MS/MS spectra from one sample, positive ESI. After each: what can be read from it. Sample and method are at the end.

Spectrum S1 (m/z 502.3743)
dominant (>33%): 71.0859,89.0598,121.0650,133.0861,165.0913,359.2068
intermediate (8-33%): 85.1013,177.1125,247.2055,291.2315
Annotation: [M+NH4]+ of C27H48O7; a weak lead is CCCCCCCCCc1ccc(OCCOCCOCCOCCOCCOCCO)cc1 or something close to it. Likely class: Benzene and substituted derivatives. Elutes at 4.8 min.
Possible structures for C27H48O7 [M+NH4]+ (probability): CCCCCCC(C)(C)c1ccc(OCCOCCOCCOCCOCCOCCO)cc1: 0.21; CCCCCCCCCc1ccc(OCCOCCOCCOCCOCCOCCO)cc1: 0.14; other: 0.65
Annotated peaks: 359.2068 = C18H31O7+ (C9H21N lost); 247.2055 = C17H27O+; 165.0913 = C10H13O2+; 121.0650 = C8H9O+; 85.1013 = C6H13+; 71.0859 = C5H11+

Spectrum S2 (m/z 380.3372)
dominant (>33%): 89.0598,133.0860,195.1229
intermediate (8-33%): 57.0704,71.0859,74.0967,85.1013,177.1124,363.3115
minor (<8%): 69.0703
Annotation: [M+NH4]+ of C20H42O5; probably 3,6,9,12-Tetraoxatetracosan-1-ol, CCCCCCCCCCCCOCCOCCOCCOCCO or a near isomer. Likely class: Organooxygen compounds. Elutes at 5.0 min.
Possible structures for C20H42O5 [M+NH4]+ (probability): 3,6,9,12-Tetraoxatetracosan-1-ol, CCCCCCCCCCCCOCCOCCOCCOCCO: 0.79; 2-[2-[2-[2-(3-methylundecoxy)ethoxy]ethoxy]ethoxy]ethanol, CCCCCCCCC(C)CCOCCOCCOCCOCCO: 0.06; other: 0.15
Annotated peaks: 363.3115 = C20H43O5+ (NH3 lost); 195.1229 = C8H19O5+ (C12H27N lost); 85.1013 = C6H13+; 71.0859 = C5H11+; 69.0703 = C5H9+; 57.0704 = C4H9+

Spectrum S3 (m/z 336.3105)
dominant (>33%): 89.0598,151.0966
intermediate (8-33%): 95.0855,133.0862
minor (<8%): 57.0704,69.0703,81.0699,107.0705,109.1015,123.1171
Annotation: [M+NH4]+ of C18H38O4; a weak lead is Triethylene Glycol Monododecyl Ether, CCCCCCCCCCCCOCCOCCOCCO or something close to it. Likely class: Organooxygen compounds. Elutes at 4.9 min.
Possible structures for C18H38O4 [M+NH4]+ (probability): Triethylene Glycol Monododecyl Ether, CCCCCCCCCCCCOCCOCCOCCO: 0.50; other: 0.50
Annotated peaks: 151.0966 = C6H15O4+ (C12H27N lost); 123.1171 = C9H15+; 109.1015 = C8H13+; 107.0705 = C4H11O3+; 95.0855 = C7H11+; 81.0699 = C6H9+; 69.0703 = C5H9+; 57.0704 = C4H9+

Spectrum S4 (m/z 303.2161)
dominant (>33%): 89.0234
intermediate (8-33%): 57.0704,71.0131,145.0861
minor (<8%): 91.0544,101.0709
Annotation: Tentatively dibutyl 2-butoxybutanedioate, CCCCOC(=O)CC(OCCCC)C(=O)OCCCC (C16H30O5, [M+H]+). Elutes at 5.0 min.
Possible structures for C16H30O5 [M+H]+ (probability): dibutyl 2-butoxybutanedioate, CCCCOC(=O)CC(OCCCC)C(=O)OCCCC: 0.60; bis(2-methylpropyl) 2-(2-methylpropoxy)butanedioate, CC(C)COC(=O)CC(OCC(C)C)C(=O)OCC(C)C: 0.09; other: 0.31
Annotated peaks: 145.0861 = C7H13O3+ (C9H18O2 lost); 89.0234 = C3H5O3+; 71.0131 = C3H3O2+; 57.0704 = C4H9+

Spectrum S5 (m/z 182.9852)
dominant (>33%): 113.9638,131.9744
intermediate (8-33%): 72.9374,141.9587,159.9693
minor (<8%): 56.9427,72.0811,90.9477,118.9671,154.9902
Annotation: Reads as inorganic or metal-containing ion. Elutes at 4.9 min.

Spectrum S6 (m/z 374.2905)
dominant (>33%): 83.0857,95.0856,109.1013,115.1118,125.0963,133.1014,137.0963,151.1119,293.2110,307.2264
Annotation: Likely formula C20H36O5 ([M+NH4]+, ion C20H40NO5+). Elutes at 4.9 min.
Annotated peaks: 307.2264 = C19H31O3+ (CH9NO2 lost); 293.2110 = C18H29O3+ (C2H11NO2 lost); 151.1119 = C10H15O+; 137.0963 = C9H13O+; 133.1014 = C10H13+; 125.0963 = C8H13O+; 115.1118 = C7H15O+; 109.1013 = C8H13+; 95.0856 = C7H11+; 83.0857 = C6H11+

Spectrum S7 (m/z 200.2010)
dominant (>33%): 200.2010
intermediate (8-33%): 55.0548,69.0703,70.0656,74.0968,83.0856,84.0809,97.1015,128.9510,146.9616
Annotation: Likely formula C12H25NO ([M+H]+, ion C12H26NO+). Elutes at 4.9 min.
Annotated peaks: 200.2010 = C12H26NO+ (precursor); 97.1015 = C7H13+ (C5H13NO lost); 84.0809 = C5H10N+ (C7H16O lost); 83.0856 = C6H11+ (C6H15NO lost); 74.0968 = C4H12N+ (C8H14O lost); 70.0656 = C4H8N+ (C8H18O lost); 69.0703 = C5H9+ (C7H17NO lost); 55.0548 = C4H7+ (C8H19NO lost)

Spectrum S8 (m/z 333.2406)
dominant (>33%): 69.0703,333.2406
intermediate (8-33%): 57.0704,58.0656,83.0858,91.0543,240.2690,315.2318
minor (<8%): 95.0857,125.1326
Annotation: Low-mass fragments fit 125.1326 C9H17+, 95.0857 C7H11+, 91.0543 C7H7+, 83.0858 C6H11+, 69.0703 C5H9+, 58.0656 C3H8N+, 57.0704 C4H9+. Possible markers: 91.0543 (benzyl or tropylium). No confident formula. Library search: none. Elutes at 4.8 min.

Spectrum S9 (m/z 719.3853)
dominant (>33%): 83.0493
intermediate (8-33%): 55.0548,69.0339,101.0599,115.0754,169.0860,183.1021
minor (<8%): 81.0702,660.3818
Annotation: Low-mass fragments fit 101.0599 C5H9O2+, 83.0493 C5H7O+, 69.0339 C4H5O+, 55.0548 C4H7+. No confident formula. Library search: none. Elutes at 4.8 min.

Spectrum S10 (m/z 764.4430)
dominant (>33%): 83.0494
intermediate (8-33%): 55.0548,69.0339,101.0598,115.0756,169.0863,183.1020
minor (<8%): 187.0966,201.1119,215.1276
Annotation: Low-mass fragments fit 115.0756 C6H11O2+, 83.0494 C5H7O+, 69.0339 C4H5O+, 55.0548 C4H7+. No confident formula. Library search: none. Elutes at 4.8 min.

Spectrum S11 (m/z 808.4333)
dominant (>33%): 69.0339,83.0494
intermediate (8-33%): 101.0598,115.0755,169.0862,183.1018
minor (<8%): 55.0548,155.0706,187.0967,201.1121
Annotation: Likely formula C38H62O17 ([M+NH4]+, ion C38H66NO17+). Elutes at 4.8 min.
Annotated peaks: 201.1121 = C10H17O4+; 187.0967 = C9H15O4+; 183.1018 = C10H15O3+; 169.0862 = C9H13O3+; 155.0706 = C8H11O3+; 115.0755 = C6H11O2+; 101.0598 = C5H9O2+; 83.0494 = C5H7O+; 69.0339 = C4H5O+; 55.0548 = C4H7+

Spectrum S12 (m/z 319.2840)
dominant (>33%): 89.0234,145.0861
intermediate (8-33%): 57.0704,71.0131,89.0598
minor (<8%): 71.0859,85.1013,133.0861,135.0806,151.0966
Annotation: [M+H]+ of C18H38O4; a weak lead is Triethylene Glycol Monododecyl Ether, CCCCCCCCCCCCOCCOCCOCCO or something close to it. Elutes at 5.0 min.
Possible structures for C18H38O4 [M+H]+ (probability): Triethylene Glycol Monododecyl Ether, CCCCCCCCCCCCOCCOCCOCCO: 0.61; other: 0.39
Annotated peaks: 151.0966 = C6H15O4+ (C12H24 lost); 145.0861 = C7H13O3+ (C11H26O lost); 89.0234 = C3H5O3+; 71.0859 = C5H11+; 71.0131 = C3H3O2+; 57.0704 = C4H9+

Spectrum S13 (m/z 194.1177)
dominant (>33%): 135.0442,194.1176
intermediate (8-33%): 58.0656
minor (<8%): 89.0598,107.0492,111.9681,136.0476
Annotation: Likely formula C11H16NO2 ([M]+, ion C11H16NO2+). Elutes at 4.9 min.
Possible structures for C11H16NO2 [M]+ (probability): (4-carboxyphenyl)methyl-trimethylazanium, C[N+](C)(C)Cc1ccc(C(=O)O)cc1: 0.57; (3-carboxyphenyl)methyl-trimethylazanium, C[N+](C)(C)Cc1cccc(C(=O)O)c1: 0.06; other: 0.37
Annotated peaks: 194.1176 = C11H16NO2+ (precursor); 135.0442 = C8H7O2+ (C3H9N lost); 107.0492 = C7H7O+ (C4H9NO lost); 58.0656 = C3H8N+ (C8H8O2 lost)

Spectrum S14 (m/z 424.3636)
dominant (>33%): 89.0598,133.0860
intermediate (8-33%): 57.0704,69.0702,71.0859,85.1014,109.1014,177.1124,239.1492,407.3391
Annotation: [M+NH4]+ of C22H46O6; probably Laureth-5, CCCCCCCCCCCCOCCOCCOCCOCCOCCO or a near isomer. Likely class: Organooxygen compounds. Elutes at 5.0 min.
Possible structures for C22H46O6 [M+NH4]+ (probability): Laureth-5, CCCCCCCCCCCCOCCOCCOCCOCCOCCO: 0.76; other: 0.24
Annotated peaks: 407.3391 = C22H47O6+ (NH3 lost); 239.1492 = C10H23O6+ (C12H27N lost); 109.1014 = C8H13+; 85.1014 = C6H13+; 71.0859 = C5H11+; 69.0702 = C5H9+; 57.0704 = C4H9+

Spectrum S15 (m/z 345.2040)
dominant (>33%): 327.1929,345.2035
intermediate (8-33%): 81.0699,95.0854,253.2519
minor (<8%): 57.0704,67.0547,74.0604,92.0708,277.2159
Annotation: Likely formula C19H30O4 ([M+Na]+, ion C19H30NaO4+). Elutes at 4.9 min.
Annotated peaks: 345.2035 = C19H30NaO4+ (precursor); 327.1929 = C19H28NaO3+ (H2O lost); 277.2159 = C18H29O2+ (CHNaO2 lost); 95.0854 = C7H11+; 81.0699 = C6H9+; 67.0547 = C5H7+; 57.0704 = C4H9+

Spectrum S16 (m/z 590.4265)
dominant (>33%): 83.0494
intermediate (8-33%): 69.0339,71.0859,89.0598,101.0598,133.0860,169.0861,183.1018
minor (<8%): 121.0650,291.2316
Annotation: [M+NH4]+ of C31H56O9; a weak lead is CCCCCCCCCc1ccc(OCCOCCOCCOCCOCCOCCOCCOCCO)cc1 or something close to it. Elutes at 4.8 min.
Possible structures for C31H56O9 [M+NH4]+ (probability): CCCCCCCCCc1ccc(OCCOCCOCCOCCOCCOCCOCCOCCO)cc1: 0.18; CCCCCCC(C)(C)c1ccc(OCCOCCOCCOCCOCCOCCOCCOCCO)cc1: 0.05; CCCCCCCCCc1ccccc1OCCOCCOCCOCCOCCOCCOCCOCCO: 0.03; other: 0.74
Annotated peaks: 291.2316 = C19H31O2+; 183.1018 = C10H15O3+; 169.0861 = C9H13O3+; 121.0650 = C8H9O+; 101.0598 = C5H9O2+; 83.0494 = C5H7O+; 71.0859 = C5H11+; 69.0339 = C4H5O+

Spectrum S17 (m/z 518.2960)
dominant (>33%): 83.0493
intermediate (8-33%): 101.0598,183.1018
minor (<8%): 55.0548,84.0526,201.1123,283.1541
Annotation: Tentative composition C25H44NO10+. Elutes at 4.9 min.
Possible structures for C25H40O10 [M+NH4]+ (probability): CCC1CC(=O)OC(CC)CC(=O)OC(CC)CC(=O)OC(CC)CC(=O)OC(CC)CC(=O)O1: 0.14; other: 0.86
Annotated peaks: 201.1123 = C10H17O4+; 183.1018 = C10H15O3+; 101.0598 = C5H9O2+; 83.0493 = C5H7O+; 55.0548 = C4H7+

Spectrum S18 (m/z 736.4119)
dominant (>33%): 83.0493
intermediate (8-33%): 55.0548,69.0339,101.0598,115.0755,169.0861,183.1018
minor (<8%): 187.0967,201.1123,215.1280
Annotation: Tentative composition C35H62NO15+. Elutes at 4.8 min.
Annotated peaks: 201.1123 = C10H17O4+; 183.1018 = C10H15O3+; 169.0861 = C9H13O3+; 115.0755 = C6H11O2+; 101.0598 = C5H9O2+; 83.0493 = C5H7O+; 69.0339 = C4H5O+; 55.0548 = C4H7+

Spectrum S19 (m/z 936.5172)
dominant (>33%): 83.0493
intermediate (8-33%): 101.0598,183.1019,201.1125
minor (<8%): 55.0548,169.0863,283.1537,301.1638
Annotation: Low-mass fragments fit 101.0598 C5H9O2+, 83.0493 C5H7O+, 55.0548 C4H7+. No confident formula. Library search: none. Elutes at 5.0 min.

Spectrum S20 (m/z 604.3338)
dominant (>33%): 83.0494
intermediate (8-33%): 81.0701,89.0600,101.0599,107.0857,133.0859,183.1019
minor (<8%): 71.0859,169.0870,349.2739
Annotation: Tentative composition C29H50NO12+. Elutes at 5.0 min.
Annotated peaks: 349.2739 = C22H37O3+; 183.1019 = C10H15O3+; 169.0870 = C9H13O3+; 133.0859 = C6H13O3+; 107.0857 = C8H11+; 101.0599 = C5H9O2+; 89.0600 = C4H9O2+; 83.0494 = C5H7O+; 81.0701 = C6H9+; 71.0859 = C5H11+

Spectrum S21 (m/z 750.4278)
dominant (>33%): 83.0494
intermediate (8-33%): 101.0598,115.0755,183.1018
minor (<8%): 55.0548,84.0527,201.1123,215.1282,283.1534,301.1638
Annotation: Likely formula C36H60O15 ([M+NH4]+, ion C36H64NO15+). Likely class: Carboxylic acids and derivatives. This ion alone may not settle the call. Elutes at 5.0 min.
Annotated peaks: 201.1123 = C10H17O4+; 183.1018 = C10H15O3+; 115.0755 = C6H11O2+; 101.0598 = C5H9O2+; 83.0494 = C5H7O+; 55.0548 = C4H7+

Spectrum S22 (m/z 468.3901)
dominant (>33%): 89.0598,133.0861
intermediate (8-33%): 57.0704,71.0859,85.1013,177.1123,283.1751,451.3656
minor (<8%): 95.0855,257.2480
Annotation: [M+NH4]+ of C24H50O7; a weak lead is Hexaethylene glycol monododecyl ether, CCCCCCCCCCCCOCCOCCOCCOCCOCCOCCO or something close to it. Likely class: Organooxygen compounds. Elutes at 4.9 min.
Possible structures for C24H50O7 [M+NH4]+ (probability): Hexaethylene glycol monododecyl ether, CCCCCCCCCCCCOCCOCCOCCOCCOCCOCCO: 0.56; other: 0.44
Annotated peaks: 451.3656 = C24H51O7+ (NH3 lost); 283.1751 = C12H27O7+ (C12H27N lost); 257.2480 = C16H33O2+; 95.0855 = C7H11+; 85.1013 = C6H13+; 71.0859 = C5H11+; 57.0704 = C4H9+

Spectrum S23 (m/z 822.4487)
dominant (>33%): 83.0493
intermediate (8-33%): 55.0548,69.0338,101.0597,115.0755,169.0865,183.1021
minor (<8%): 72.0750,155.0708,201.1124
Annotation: Tentative composition C39H68NO17+. Elutes at 5.0 min.
Annotated peaks: 183.1021 = C10H15O3+; 169.0865 = C9H13O3+; 155.0708 = C8H11O3+; 115.0755 = C6H11O2+; 101.0597 = C5H9O2+; 83.0493 = C5H7O+; 69.0338 = C4H5O+; 55.0548 = C4H7+

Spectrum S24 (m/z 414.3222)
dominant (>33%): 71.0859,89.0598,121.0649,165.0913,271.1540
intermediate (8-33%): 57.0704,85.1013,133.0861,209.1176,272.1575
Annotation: [M+NH4]+ of C23H40O5; a weak lead is nonoxynol 4, CCCCCCCCCc1ccc(OCCOCCOCCOCCO)cc1 or something close to it. Elutes at 4.8 min.
Possible structures for C23H40O5 [M+NH4]+ (probability): CCCCCCC(C)(C)c1ccc(OCCOCCOCCOCCO)cc1: 0.30; nonoxynol 4, CCCCCCCCCc1ccc(OCCOCCOCCOCCO)cc1: 0.19; other: 0.51
Annotated peaks: 271.1540 = C14H23O5+ (C9H21N lost); 209.1176 = C12H17O3+; 165.0913 = C10H13O2+; 121.0649 = C8H9O+; 85.1013 = C6H13+; 71.0859 = C5H11+; 57.0704 = C4H9+

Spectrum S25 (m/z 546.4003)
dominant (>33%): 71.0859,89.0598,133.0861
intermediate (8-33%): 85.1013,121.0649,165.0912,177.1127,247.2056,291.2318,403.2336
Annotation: [M+NH4]+ of C29H52O8; a weak lead is CCCCCCCCCc1ccc(OCCOCCOCCOCCOCCOCCOCCO)cc1 or something close to it. Likely class: Benzene and substituted derivatives. Elutes at 4.8 min.
Possible structures for C29H52O8 [M+NH4]+ (probability): CCCCCCCCCc1ccc(OCCOCCOCCOCCOCCOCCOCCO)cc1: 0.22; CCCCCCC(C)(C)c1ccc(OCCOCCOCCOCCOCCOCCOCCO)cc1: 0.18; other: 0.60
Annotated peaks: 403.2336 = C20H35O8+ (C9H21N lost); 291.2318 = C19H31O2+; 247.2056 = C17H27O+; 165.0912 = C10H13O2+; 121.0649 = C8H9O+; 85.1013 = C6H13+; 71.0859 = C5H11+

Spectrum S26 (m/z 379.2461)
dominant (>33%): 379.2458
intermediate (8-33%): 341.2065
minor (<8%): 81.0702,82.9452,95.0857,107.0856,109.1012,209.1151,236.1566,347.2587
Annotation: Low-mass fragments fit 109.1012 C8H13+, 107.0856 C8H11+, 95.0857 C7H11+, 81.0702 C6H9+. No confident formula. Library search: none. Elutes at 4.7 min.

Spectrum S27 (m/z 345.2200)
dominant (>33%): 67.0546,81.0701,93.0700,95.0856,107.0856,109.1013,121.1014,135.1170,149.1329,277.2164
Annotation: Low-mass fragments fit 149.1329 C11H17+, 135.1170 C10H15+, 121.1014 C9H13+, 109.1013 C8H13+, 107.0856 C8H11+, 95.0856 C7H11+, 93.0700 C7H9+, 81.0701 C6H9+, 67.0546 C5H7+. Formula candidates: C25H29O+ (score 0.23, explains 94%); C20H34KO2+ (score 0.11, explains 100%). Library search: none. Elutes at 5.0 min.

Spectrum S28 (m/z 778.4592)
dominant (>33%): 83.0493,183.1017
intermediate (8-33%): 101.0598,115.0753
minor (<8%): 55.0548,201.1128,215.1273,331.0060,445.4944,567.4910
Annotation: Low-mass fragments fit 101.0598 C5H9O2+, 83.0493 C5H7O+, 55.0548 C4H7+. No confident formula. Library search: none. Elutes at 5.0 min.

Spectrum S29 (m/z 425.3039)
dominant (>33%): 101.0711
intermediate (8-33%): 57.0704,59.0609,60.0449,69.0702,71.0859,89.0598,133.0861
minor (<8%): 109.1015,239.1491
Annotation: Tentative composition C28H41O3+. A better scan would help confirm this. Some main peaks are unassigned, so the spectrum may be mixed. Elutes at 4.9 min.

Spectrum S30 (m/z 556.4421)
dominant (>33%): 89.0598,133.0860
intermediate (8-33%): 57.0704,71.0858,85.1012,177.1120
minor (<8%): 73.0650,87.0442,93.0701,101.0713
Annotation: [M+NH4]+ of C28H58O9; probably Octaethylene glycol monododecyl ether, CCCCCCCCCCCCOCCOCCOCCOCCOCCOCCOCCOCCO or a near isomer. Likely class: Organooxygen compounds. Elutes at 4.9 min.
Possible structures for C28H58O9 [M+NH4]+ (probability): Octaethylene glycol monododecyl ether, CCCCCCCCCCCCOCCOCCOCCOCCOCCOCCOCCOCCO: 0.73; other: 0.27
Annotated peaks: 177.1120 = C8H17O4+; 133.0860 = C6H13O3+; 89.0598 = C4H9O2+; 85.1012 = C6H13+; 73.0650 = C4H9O+; 71.0858 = C5H11+; 57.0704 = C4H9+

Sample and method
Source given for the study: environmental samples
Instrument: Q Exactive
Preparation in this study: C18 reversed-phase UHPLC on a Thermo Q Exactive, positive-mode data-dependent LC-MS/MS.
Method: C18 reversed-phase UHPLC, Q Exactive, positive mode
Dataset: EMP 500 Metabolomics
